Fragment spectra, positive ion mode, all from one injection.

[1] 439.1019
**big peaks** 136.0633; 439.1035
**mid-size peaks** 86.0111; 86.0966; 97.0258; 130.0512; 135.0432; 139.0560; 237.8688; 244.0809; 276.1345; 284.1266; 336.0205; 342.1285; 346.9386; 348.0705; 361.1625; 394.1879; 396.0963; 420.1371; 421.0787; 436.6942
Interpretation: Losses from the precursor: HNCO to 396.0963. Observed at 3.8 min.

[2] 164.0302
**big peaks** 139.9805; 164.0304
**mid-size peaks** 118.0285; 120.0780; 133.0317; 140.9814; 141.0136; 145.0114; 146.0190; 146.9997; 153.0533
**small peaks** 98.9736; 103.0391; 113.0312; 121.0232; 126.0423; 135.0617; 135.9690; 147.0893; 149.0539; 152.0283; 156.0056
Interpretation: Losses from the precursor: H2O to 146.0190, HNCO to 121.0232. Observed at 3.9 min.

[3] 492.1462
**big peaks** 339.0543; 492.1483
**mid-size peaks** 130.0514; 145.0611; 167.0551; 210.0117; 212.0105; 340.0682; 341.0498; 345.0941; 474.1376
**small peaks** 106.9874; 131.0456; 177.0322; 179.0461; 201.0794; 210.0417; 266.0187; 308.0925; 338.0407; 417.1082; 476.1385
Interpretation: Losses from the precursor: H2O to 474.1376. Formula candidates: C14H32NNaO14P+ (93% of fragment height). Observed at 3.9 min.

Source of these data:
Instrument: maXis
Study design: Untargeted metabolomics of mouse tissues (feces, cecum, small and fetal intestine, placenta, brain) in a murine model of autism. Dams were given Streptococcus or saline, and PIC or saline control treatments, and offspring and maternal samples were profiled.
This injection: run type: pooled QC
Data set: CalTech murine model autism study
Tags: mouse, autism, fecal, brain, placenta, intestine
